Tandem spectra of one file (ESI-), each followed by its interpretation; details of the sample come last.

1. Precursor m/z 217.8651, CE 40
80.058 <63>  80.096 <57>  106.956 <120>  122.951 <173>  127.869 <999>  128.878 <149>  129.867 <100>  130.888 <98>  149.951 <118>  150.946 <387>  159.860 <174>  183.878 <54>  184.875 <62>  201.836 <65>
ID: Likely inorganic or metal-containing ion. Estimated probability 0.80. Eluted at 4.7 min.

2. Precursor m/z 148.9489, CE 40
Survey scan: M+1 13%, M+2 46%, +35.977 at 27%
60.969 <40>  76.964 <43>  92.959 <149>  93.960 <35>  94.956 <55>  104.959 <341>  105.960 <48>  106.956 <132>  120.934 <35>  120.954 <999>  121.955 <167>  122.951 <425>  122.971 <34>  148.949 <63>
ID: Likely inorganic or metal-containing ion. Estimated probability 0.80. Eluted at 4.8 min.

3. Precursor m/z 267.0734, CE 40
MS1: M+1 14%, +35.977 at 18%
52.009 <28>  92.024 <46> [C4H2N3-]  106.957 <37>  108.954 <44>  122.951 <72>  124.948 <68>  135.030 <999> [C5H3N4O- (*n1cnc2c(=O)nc[nH]c21)]  136.031 <60>  138.920 <37>  140.917 <33>  150.946 <116>  151.948 <34>  152.944 <111>  267.073 <500> [C10H11N4O5- (precursor)]
ID: [M-H]- of C10H12N4O5, probably Inosine, O=c1nc[nH]c2c1ncn2C1OC(CO)C(O)C1O. Class: Purine nucleosides. Estimated probability 0.77. Eluted at 4.8 min.
Candidates for C10H12N4O5 [M-H]-, with the chance of each: Inosine, O=c1nc[nH]c2c1ncn2C1OC(CO)C(O)C1O: 77% | something else: 23%

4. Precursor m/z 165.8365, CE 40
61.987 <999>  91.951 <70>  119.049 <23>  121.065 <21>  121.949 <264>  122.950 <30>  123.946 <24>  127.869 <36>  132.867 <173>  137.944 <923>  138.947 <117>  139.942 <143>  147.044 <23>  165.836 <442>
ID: Likely inorganic or metal-containing ion. Estimated probability 0.80. The spectrum may be mixed. Eluted at 4.9 min.

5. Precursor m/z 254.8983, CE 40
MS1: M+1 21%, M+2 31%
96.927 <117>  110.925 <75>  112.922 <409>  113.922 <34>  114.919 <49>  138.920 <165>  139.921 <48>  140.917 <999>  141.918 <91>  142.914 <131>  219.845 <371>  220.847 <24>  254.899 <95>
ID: Likely inorganic or metal-containing ion. Estimated probability 0.80. Eluted at 5.1 min.

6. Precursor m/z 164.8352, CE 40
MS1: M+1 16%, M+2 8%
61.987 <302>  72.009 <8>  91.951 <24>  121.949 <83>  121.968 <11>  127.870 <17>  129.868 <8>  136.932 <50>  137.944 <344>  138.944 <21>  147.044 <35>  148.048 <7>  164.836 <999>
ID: Likely inorganic or metal-containing ion. Estimated probability 0.80. Eluted at 5.1 min.

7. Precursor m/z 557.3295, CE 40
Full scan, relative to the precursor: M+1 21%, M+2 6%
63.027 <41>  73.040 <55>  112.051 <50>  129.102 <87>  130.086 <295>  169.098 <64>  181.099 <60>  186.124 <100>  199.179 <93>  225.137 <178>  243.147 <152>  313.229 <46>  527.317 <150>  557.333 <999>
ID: Mass differences fit CH2O to 527.317. Eluted at 5.2 min.

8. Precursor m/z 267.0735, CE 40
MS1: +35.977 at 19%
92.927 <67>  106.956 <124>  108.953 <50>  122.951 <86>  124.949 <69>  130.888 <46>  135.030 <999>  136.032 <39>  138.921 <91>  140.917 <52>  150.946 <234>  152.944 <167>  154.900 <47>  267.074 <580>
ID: Ranked ion formulas (unconfirmed): C10H11N4O5-, score 0.10. Mass differences fit C5H8O4 to 135.030. Eluted at 5.4 min.

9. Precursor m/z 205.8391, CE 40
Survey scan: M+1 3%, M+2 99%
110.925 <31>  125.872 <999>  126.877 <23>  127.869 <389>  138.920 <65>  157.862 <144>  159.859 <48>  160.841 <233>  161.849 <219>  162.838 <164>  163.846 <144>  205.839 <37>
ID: Likely inorganic or metal-containing ion. Estimated probability 0.80. Eluted at 5.4 min.

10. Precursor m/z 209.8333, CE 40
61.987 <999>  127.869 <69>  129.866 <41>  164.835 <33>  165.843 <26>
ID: Likely inorganic or metal-containing ion. Estimated probability 0.80. The spectrum may be mixed. Eluted at 5.5 min.

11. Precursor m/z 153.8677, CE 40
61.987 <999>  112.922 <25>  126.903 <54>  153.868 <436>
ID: Likely inorganic or metal-containing ion. Estimated probability 0.80. Eluted at 5.5 min.

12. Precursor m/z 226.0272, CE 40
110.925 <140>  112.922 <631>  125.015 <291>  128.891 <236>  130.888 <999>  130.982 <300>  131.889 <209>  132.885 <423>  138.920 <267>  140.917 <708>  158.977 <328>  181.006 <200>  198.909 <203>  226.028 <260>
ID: Likely inorganic or metal-containing ion. Estimated probability 0.80. The spectrum may be mixed. Eluted at 5.5 min.

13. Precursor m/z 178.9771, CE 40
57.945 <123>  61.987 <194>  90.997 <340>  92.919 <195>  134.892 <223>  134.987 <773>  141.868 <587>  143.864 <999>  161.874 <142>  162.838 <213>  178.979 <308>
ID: Likely inorganic or metal-containing ion. Estimated probability 0.80. Eluted at 5.6 min.

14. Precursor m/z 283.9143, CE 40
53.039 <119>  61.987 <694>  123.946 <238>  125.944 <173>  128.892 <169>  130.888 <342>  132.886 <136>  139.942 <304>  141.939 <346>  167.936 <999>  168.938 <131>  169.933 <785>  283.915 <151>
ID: Likely inorganic or metal-containing ion. Estimated probability 0.80. Eluted at 5.6 min.

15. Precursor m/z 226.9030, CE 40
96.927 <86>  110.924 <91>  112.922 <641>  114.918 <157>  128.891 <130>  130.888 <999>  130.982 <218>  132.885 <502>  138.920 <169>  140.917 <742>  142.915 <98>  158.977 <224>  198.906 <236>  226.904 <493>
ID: Likely inorganic or metal-containing ion. Estimated probability 0.80. The spectrum may be mixed. Eluted at 5.7 min.

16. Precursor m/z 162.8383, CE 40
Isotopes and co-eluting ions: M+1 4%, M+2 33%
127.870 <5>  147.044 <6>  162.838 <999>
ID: Likely inorganic or metal-containing ion. A better scan would help confirm this. Estimated probability 0.78. Eluted at 5.7 min.

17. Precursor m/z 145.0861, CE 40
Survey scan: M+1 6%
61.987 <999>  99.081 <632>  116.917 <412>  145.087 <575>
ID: Tentative composition C7H13O3-. Much of the strong signal is not assigned to this ion. Eluted at 5.8 min.

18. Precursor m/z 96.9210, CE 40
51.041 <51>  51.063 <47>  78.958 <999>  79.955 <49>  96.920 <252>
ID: Likely inorganic or metal-containing ion. Estimated probability 0.65. The spectrum may be mixed. Eluted at 5.8 min.

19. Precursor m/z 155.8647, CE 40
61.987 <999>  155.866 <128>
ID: Likely inorganic or metal-containing ion. A better scan would help confirm this. Estimated probability 0.78. The spectrum may be mixed. Eluted at 5.9 min.

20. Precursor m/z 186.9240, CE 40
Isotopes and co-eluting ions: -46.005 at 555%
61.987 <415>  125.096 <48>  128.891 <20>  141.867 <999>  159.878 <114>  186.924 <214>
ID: Likely inorganic or metal-containing ion. Estimated probability 0.80. Eluted at 5.9 min.

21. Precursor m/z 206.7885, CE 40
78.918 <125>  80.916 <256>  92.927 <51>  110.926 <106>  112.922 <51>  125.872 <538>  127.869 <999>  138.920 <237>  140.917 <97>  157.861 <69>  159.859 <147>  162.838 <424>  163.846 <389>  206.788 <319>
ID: Likely inorganic or metal-containing ion. Estimated probability 0.80. The spectrum may be mixed. Eluted at 5.9 min.

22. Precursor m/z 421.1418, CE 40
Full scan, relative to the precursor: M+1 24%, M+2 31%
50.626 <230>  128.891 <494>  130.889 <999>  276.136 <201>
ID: Tentative composition C22H26ClO6-. Much of the strong signal is not assigned to this ion. Eluted at 6.0 min.

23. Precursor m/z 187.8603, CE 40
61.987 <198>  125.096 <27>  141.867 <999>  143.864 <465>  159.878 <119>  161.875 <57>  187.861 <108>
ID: Likely inorganic or metal-containing ion. Estimated probability 0.80. Eluted at 6.0 min.

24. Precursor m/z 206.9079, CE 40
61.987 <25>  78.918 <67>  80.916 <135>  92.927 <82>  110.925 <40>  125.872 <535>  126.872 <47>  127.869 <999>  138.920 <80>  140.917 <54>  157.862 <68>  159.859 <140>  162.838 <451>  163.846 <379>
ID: Likely inorganic or metal-containing ion. Estimated probability 0.80. The spectrum may be mixed. Eluted at 6.0 min.

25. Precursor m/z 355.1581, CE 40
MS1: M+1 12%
79.956 <42>  153.860 <31>  183.010 <178> [C8H7O3S-]  199.006 <247> [C8H7O4S-]  200.011 <43>  213.019 <31>  297.118 <69>  355.158 <999> [C18H27O5S- (precursor)]
ID: Tentative composition C18H27O5S-. Estimated probability 0.64. Eluted at 6.0 min.
Candidates for C18H28O5S [M-H]-, with the chance of each: 6-(4-sulfophenyl)dodecanoic acid, CCCCCCC(CCCCC(=O)O)c1ccc(S(=O)(=O)O)cc1: 13% | 5-(4-sulfophenyl)dodecanoic acid, CCCCCCCC(CCCC(=O)O)c1ccc(S(=O)(=O)O)cc1: 9% | CCC(CCCCCCCCC(=O)O)c1ccc(S(=O)(=O)O)cc1 (in silico): 5% | 7-(4-sulfophenyl)dodecanoic acid, CCCCCC(CCCCCC(=O)O)c1ccc(S(=O)(=O)O)cc1: 5% | something else: 68%

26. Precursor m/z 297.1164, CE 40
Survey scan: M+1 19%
61.987 <34>  70.960 <22>  92.926 <30>  119.945 <25>  120.022 <23> [C7H4O2-•]  155.988 <111> [C6H4O3S-•]  180.057 <20> [C13H8O-•]  182.928 <27>  183.010 <46>  221.984 <22>  233.154 <192> [C15H21O2- (loss of O2S)]  297.113 <999> [C15H21O4S- (precursor)]
ID: Tentative composition C15H21O4S-. Estimated probability 0.81. Eluted at 6.0 min.

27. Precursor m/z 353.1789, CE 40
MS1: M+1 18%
79.957 <13>  119.050 <11>  170.003 <24>  183.012 <465> [C8H7O3S-]  184.016 <43>  197.028 <29>  199.005 <19> [C8H7O4S-]  239.074 <14>  353.179 <999> [C19H29O4S- (precursor)]
ID: Ion C19H29O4S-, likely [M-H]- of C19H30O4S; structure open. Estimated probability 0.85. Eluted at 6.0 min.

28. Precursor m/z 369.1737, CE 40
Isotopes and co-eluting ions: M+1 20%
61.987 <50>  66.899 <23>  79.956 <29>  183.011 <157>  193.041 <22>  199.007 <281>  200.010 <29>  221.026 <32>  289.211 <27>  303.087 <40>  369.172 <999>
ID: Ranked ion formulas (unconfirmed): C19H29O5S-, score 0.12. Eluted at 6.0 min.

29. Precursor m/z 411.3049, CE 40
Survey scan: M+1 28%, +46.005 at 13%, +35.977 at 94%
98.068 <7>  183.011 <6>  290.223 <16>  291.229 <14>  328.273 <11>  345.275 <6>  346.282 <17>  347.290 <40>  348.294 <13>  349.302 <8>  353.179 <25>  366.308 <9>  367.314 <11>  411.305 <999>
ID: Mass differences fit CO2 to 367.314. Eluted at 6.1 min.

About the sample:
Species: Homo sapiens
MS platform: Thermo Q Exactive HF-X Orbitrap
Method: negative ion mode
Material: gastric cancer cells
Strain: SNU-668 Erastin-resistant
Genotype: ESRP1 knockdown (shRNA)
Sample: chromatography: Reversed phase; ACQUITY UPLC HSS T3 (100 x 2.1 mm, 1.8 µm); treatment: Knockout
Dataset: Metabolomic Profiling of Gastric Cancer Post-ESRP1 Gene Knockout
